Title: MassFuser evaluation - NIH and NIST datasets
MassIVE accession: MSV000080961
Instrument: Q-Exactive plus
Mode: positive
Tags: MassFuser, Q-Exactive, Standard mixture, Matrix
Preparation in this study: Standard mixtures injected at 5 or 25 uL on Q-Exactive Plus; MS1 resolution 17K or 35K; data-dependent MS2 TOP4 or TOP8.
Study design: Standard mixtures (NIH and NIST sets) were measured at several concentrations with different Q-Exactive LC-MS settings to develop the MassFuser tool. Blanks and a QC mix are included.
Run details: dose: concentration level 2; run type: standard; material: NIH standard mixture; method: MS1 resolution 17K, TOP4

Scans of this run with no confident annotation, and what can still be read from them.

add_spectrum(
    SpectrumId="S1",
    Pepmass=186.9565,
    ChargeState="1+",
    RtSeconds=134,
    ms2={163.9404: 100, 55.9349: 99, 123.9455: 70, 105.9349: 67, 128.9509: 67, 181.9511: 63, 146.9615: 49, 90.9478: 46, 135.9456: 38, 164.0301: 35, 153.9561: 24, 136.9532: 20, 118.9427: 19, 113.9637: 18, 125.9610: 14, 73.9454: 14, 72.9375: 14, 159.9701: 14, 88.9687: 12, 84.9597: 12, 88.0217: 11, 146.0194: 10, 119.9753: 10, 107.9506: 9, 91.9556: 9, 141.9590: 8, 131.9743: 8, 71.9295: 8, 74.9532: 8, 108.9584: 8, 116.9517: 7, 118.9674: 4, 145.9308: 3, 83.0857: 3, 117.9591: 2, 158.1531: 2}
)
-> Likely inorganic or metal-containing ion.

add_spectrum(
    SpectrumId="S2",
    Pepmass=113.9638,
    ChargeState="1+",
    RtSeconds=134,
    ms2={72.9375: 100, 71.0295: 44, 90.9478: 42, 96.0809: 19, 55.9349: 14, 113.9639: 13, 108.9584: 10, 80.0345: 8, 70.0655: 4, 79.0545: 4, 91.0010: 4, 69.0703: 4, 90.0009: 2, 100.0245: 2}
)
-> Reads as iron adduct ion (FeC2H4NO+).

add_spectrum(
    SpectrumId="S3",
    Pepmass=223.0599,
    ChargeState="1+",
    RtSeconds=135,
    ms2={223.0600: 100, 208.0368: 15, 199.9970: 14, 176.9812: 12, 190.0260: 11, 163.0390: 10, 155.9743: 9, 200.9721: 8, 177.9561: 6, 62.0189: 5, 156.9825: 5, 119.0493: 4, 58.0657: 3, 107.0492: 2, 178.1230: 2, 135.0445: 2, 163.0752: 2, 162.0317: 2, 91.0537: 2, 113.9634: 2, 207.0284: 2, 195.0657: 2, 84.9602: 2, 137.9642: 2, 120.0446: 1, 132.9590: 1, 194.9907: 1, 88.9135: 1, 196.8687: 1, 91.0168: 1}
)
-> The ion is C11H11O5+.

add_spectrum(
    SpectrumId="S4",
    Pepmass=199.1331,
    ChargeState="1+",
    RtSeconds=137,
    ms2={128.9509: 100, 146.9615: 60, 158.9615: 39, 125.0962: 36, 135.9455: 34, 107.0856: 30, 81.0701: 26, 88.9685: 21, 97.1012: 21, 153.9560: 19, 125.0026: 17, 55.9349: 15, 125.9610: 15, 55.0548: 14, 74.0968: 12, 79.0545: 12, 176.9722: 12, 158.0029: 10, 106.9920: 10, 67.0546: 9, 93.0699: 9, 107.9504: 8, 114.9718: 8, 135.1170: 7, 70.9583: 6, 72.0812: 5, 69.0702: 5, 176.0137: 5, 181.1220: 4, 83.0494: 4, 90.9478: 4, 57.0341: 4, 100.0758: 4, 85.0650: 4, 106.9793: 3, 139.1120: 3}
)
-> The ion is C11H19O3+. A better scan would help confirm this. Some main peaks are unassigned, so the spectrum may be mixed.

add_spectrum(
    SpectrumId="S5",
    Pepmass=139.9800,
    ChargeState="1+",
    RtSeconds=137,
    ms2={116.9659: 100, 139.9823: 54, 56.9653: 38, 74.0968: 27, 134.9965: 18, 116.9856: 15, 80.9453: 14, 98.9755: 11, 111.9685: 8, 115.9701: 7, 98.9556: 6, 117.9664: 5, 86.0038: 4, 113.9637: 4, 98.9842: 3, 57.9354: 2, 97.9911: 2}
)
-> Likely inorganic or metal-containing ion.

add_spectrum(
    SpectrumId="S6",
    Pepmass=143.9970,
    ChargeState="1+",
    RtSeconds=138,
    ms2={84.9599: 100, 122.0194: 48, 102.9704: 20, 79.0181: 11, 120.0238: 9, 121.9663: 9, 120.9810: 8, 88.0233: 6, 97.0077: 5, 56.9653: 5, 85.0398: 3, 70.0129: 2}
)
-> Likely inorganic or metal-containing ion. A better scan would help confirm this.

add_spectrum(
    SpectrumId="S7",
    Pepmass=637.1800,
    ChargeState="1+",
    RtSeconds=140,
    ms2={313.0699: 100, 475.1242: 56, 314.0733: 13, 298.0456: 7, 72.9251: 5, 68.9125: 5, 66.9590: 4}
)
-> Tentatively Germanasim E, COc1c2c(cc3occ(-c4ccc(OC5OC(COC6OC(CO)C(O)C(O)C6O)C(O)C(O)C5O)cc4)c(=O)c13)OCO2 or a related isomer (C29H32O16, [M+H]+). Class: Isoflavonoids.
Structure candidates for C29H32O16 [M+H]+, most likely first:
Germanasim E, COc1c2c(cc3occ(-c4ccc(OC5OC(COC6OC(CO)C(O)C(O)C6O)C(O)C(O)C5O)cc4)c(=O)c13)OCO2 52%
not listed 48%
Annotated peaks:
313.0699 C17H13O6+
475.1242 C23H23O11+

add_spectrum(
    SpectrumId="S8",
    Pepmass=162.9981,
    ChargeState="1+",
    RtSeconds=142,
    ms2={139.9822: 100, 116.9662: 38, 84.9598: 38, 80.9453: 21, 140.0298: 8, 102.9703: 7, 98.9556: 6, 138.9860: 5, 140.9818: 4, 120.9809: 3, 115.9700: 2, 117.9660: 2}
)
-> Likely inorganic or metal-containing ion. A better scan would help confirm this.

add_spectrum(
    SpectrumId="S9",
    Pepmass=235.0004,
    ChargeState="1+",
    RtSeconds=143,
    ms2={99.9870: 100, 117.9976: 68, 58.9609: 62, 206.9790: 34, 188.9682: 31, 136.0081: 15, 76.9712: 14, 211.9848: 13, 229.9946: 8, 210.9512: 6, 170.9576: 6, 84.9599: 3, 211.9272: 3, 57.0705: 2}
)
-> Likely inorganic or metal-containing ion.

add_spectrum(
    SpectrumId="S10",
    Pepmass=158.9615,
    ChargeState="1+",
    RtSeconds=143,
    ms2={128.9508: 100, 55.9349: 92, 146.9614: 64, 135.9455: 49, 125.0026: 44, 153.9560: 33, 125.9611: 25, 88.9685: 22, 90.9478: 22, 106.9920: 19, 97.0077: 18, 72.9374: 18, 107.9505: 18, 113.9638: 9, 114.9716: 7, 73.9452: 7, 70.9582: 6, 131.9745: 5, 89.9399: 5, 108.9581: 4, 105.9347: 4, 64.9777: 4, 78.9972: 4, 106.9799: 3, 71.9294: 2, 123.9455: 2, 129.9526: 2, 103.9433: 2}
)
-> Likely inorganic or metal-containing ion.

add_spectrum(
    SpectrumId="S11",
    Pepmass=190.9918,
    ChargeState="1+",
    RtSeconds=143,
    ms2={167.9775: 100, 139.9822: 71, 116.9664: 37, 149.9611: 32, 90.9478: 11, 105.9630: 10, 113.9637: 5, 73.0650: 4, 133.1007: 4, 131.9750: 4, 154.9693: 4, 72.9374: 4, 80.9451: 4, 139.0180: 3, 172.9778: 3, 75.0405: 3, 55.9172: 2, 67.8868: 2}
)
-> Likely inorganic or metal-containing ion.

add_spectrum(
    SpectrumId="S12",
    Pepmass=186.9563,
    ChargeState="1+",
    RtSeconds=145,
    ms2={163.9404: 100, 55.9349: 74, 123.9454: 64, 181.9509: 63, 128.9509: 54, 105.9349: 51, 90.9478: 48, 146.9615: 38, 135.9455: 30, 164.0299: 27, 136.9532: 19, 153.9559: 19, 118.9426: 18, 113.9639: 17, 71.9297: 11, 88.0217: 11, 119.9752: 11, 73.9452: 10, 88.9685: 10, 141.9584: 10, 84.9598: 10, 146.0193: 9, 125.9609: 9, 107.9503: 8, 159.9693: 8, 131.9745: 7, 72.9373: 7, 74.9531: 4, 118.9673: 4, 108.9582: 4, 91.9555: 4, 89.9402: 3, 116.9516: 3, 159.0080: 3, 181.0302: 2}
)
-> Likely inorganic or metal-containing ion.

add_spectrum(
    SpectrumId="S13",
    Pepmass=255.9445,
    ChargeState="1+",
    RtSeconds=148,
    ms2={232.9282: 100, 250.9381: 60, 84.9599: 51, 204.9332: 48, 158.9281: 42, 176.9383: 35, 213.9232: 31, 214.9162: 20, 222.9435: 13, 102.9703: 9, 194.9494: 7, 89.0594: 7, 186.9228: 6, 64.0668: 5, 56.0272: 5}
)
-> Likely inorganic or metal-containing ion.

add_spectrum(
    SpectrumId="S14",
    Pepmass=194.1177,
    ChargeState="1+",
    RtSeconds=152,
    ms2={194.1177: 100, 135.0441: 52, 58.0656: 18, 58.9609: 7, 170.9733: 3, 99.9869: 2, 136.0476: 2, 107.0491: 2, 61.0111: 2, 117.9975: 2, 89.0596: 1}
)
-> Tentatively (4-carboxyphenyl)methyl-trimethylazanium, C[N+](C)(C)Cc1ccc(C(=O)O)cc1 (C11H16NO2, [M]+).
Structure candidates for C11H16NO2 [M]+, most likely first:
(4-carboxyphenyl)methyl-trimethylazanium, C[N+](C)(C)Cc1ccc(C(=O)O)cc1 56%
(3-carboxyphenyl)methyl-trimethylazanium, C[N+](C)(C)Cc1cccc(C(=O)O)c1 6%
not listed 38%
Annotated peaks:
58.0656 C3H8N+
135.0441 C8H7O2+
194.1177 precursor

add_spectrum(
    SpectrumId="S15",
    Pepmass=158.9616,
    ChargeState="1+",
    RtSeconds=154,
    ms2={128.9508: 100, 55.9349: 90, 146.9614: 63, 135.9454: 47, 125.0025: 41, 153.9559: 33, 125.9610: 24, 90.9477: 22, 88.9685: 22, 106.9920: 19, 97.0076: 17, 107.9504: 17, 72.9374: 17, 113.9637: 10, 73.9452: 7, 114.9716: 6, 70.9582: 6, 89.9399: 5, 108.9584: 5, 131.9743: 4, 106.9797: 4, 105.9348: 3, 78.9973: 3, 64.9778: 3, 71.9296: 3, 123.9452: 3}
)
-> Likely inorganic or metal-containing ion.

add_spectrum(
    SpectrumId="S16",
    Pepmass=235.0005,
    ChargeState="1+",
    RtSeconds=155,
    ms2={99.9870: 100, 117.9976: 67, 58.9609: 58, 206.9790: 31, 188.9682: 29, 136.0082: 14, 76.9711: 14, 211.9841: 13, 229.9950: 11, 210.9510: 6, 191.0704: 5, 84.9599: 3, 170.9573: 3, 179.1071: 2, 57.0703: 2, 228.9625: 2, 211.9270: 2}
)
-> Likely inorganic or metal-containing ion.
